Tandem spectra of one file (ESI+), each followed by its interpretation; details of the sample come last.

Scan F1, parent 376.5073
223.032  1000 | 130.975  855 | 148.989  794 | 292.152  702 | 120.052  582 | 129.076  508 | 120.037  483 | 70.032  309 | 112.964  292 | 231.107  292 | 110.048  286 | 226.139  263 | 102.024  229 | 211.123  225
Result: Reads as inorganic or metal-containing ion. This scan alone may not settle the call. (p = 0.78). It comes off at 260 s.

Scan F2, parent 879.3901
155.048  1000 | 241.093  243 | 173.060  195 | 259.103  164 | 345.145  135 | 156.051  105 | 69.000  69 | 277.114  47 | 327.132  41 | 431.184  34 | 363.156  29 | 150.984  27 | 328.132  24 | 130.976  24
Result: Best ion formula, uncertain: C40H63O21+. Another ion of the same compound would help confirm this. It comes off at 284 s.

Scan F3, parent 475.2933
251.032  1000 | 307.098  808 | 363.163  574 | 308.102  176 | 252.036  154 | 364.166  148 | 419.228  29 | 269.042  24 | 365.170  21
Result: Best ion formula, uncertain: C26H35N8O+. Another ion of the same compound would help confirm this. Much of the strong signal is not assigned to this ion. It comes off at 340 s.

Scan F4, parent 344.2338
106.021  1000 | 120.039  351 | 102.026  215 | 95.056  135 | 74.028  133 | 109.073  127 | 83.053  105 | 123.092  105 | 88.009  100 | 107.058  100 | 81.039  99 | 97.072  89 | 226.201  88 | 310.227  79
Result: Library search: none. No formula scored well. Small ions: 123.092 C7H11N2+. It comes off at 244 s.

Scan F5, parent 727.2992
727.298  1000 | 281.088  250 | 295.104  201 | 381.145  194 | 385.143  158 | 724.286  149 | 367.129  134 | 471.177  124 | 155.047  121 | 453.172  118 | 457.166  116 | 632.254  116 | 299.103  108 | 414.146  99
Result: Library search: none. Candidate ion formulas, none certain: C39H43N4O10+ (85% of fragment height). It comes off at 338 s.

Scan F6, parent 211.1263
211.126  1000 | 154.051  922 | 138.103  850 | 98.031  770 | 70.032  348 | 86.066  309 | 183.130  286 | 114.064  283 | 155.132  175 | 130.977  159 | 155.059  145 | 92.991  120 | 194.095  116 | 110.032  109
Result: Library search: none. No formula scored well. Losses from the precursor: CO to 183.130. It comes off at 269 s.

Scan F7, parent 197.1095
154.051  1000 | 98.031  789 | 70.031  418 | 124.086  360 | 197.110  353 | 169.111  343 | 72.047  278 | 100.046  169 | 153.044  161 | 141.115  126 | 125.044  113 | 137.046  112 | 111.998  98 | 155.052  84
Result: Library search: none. No formula scored well. It comes off at 314 s.

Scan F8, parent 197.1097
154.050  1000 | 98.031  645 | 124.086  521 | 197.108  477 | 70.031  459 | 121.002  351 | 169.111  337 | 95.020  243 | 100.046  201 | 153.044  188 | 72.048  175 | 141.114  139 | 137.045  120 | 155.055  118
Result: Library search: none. No formula scored well. It comes off at 274 s.

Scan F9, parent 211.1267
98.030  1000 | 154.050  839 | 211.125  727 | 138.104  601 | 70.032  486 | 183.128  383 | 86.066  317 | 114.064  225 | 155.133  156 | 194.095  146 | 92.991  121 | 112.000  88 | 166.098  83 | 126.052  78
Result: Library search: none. No formula scored well. It comes off at 318 s.

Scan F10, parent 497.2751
497.275  1000 C26H34N8NaO+ (precursor) | 441.212  353 C22H26N8NaO+ loss of C4H8 | 442.215  130 | 385.141  20 | 386.156  20 | 443.216  18
Result: Best ion formula, uncertain: C26H34N8NaO+. This scan alone may not settle the call. (p = 0.78). It comes off at 340 s.

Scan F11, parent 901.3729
901.372  1000 C40H62NaO21+ (precursor) | 453.170  132 C29H25O5+ | 367.128  113 | 539.209  113 C24H36NaO12+ | 281.086  99 C10H17O9+ | 625.248  83 | 557.220  71 C24H38NaO13+ | 471.179  68 | 711.286  63 | 643.258  57 | 385.142  48 | 797.324  47 C38H53O18+ | 540.213  41 | 815.331  37
Result: Likely CC(O)CC(=O)OC(C)CC(=O)OC(C)CC(=O)OC(C)CC(=O)OC(C)CC(=O)OC(C)CC(=O)OC(C)CC(=O)OC(C)CC(=O)OC(C)CC(=O)OC(C)CC(=O)O (C40H62O21, [M+Na]+). (p = 0.74). It comes off at 283 s.
Structure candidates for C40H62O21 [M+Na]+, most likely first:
  CC(O)CC(=O)OC(C)CC(=O)OC(C)CC(=O)OC(C)CC(=O)OC(C)CC(=O)OC(C)CC(=O)OC(C)CC(=O)OC(C)CC(=O)OC(C)CC(=O)OC(C)CC(=O)O: 0.74
  none of these: 0.26

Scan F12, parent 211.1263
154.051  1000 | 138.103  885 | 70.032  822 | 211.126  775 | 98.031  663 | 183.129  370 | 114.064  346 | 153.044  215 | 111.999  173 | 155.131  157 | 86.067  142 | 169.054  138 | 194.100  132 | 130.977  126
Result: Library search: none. No formula scored well. Losses from the precursor: NH3 to 194.100. It comes off at 239 s.

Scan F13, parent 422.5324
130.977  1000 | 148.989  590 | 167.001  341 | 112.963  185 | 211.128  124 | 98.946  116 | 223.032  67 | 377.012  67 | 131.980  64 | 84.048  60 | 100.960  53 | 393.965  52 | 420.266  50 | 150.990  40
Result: Reads as inorganic or metal-containing ion. (p = 0.80). It comes off at 261 s.

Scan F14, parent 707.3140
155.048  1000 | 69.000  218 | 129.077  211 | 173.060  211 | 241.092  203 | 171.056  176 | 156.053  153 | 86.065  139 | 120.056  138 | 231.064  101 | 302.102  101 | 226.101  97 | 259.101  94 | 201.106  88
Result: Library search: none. No formula scored well. It comes off at 266 s.

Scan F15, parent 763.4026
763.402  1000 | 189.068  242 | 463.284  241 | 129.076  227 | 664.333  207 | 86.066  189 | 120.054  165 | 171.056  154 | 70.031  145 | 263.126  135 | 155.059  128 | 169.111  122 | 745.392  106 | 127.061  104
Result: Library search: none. No formula scored well. Losses from the precursor: H2O to 745.392. It comes off at 242 s.

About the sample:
Source given for the study: Skin microbe isolates
Instrument: impact HD
Preparation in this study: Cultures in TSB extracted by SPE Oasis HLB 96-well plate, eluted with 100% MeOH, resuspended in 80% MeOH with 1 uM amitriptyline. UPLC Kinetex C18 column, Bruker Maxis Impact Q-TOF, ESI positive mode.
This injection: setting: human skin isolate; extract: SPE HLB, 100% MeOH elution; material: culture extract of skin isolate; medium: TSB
Title: Human Skin Microbiome Isolates
Tags: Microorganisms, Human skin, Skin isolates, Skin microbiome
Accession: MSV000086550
